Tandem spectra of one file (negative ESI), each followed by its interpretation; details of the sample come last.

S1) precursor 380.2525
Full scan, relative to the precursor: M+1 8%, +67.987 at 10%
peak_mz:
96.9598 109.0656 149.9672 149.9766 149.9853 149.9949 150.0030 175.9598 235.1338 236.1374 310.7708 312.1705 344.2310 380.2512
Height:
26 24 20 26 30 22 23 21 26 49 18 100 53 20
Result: Composition C22H35O5-; not identified further. The selected precursor is its M+1 isotope peak. It comes off at 9.8 min. Collision energy 35.

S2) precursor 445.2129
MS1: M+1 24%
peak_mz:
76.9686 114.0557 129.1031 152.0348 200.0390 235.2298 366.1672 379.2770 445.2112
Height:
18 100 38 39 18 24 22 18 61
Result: Formula candidates: C19H33N4O6S-, score 0.14. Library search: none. It comes off at 7.5 min. Collision energy 35.

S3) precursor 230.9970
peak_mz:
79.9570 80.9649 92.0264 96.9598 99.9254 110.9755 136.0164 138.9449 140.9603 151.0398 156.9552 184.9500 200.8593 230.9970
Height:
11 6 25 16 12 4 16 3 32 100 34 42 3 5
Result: Likely formula C8H8O6S ([M-H]-, ion C8H7O6S-). This scan alone may not settle the call. The spectrum may be mixed. It comes off at 12.0 min. Collision energy 35.
Ranked candidates for C8H8O6S [M-H]-: methyl-4-hydroxybenzoate O-sulfate, COC(=O)c1ccc(OS(=O)(=O)O)cc1, p=0.44; Vanillin-4-sulfate, COc1cc(C=O)ccc1OS(=O)(=O)O, p=0.04; COC(=O)c1cccc(OS(=O)(=O)O)c1 (in silico), p=0.03; none of these, p=0.49
Assigned peaks: 230.9970 C8H7O6S- (precursor); 151.0398 C8H7O3- (loss of SO3); 136.0164 C7H4O3-•; 110.9755 CH3O4S-; 96.9598 HO4S-; 92.0264 C6H4O-•; 80.9649 HO3S-

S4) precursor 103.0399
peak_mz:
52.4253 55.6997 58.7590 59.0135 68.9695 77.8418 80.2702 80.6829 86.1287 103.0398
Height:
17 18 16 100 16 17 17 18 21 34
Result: Composition C4H7O3-; not identified further. This scan alone may not settle the call. Some main peaks are unassigned, so the spectrum may be mixed. The spectrum may be mixed. It comes off at 8.4 min. Collision energy 35.

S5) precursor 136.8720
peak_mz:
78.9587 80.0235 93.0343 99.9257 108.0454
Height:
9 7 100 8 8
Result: No confident formula. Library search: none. The spectrum may be mixed. It comes off at 12.1 min. Collision energy 35.

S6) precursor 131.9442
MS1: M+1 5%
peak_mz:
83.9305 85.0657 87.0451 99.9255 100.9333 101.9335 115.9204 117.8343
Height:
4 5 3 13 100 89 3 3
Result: Reads as inorganic or metal-containing ion. It comes off at 7.6 min. Collision energy 35.

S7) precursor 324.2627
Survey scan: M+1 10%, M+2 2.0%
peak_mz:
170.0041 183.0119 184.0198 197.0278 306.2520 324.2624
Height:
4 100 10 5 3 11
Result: Ion formula probably C20H35O3-. The selected precursor is its M+1 isotope peak. It comes off at 10.9 min. Collision energy 35.

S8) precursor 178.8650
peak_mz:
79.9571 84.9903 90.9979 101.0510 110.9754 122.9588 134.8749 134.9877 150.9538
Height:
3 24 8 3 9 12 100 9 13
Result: Reads as inorganic or metal-containing ion. It comes off at 12.0 min. Collision energy 35.

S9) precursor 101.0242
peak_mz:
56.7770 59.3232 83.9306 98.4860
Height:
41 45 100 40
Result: Ion formula probably C4H5O3-. This scan alone may not settle the call. The spectrum may be mixed. It comes off at 8.3 min. Collision energy 35.

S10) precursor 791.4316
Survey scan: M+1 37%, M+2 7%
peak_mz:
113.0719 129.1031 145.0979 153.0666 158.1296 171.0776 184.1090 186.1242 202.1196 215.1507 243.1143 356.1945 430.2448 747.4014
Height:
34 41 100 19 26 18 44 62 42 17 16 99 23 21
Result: No confident formula. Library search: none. It comes off at 7.2 min. Collision energy 35.

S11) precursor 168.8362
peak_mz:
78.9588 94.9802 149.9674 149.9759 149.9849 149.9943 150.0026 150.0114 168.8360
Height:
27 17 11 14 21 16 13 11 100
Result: Reads as inorganic or metal-containing ion. It comes off at 12.0 min. Collision energy 35.

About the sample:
Sample origin: Homo sapiens
MS platform: Thermo Fusion Tribrid Orbitrap
This injection: treatment: before FMT-AID; material: colon biopsy; clinical group: ulcerative colitis; sample source: Biopsy; factor: Pre-FMT; chromatography: Reversed phase; ACQUITY UPLC CSH C18 (100 x 1 mm, 1.7 um)
Study: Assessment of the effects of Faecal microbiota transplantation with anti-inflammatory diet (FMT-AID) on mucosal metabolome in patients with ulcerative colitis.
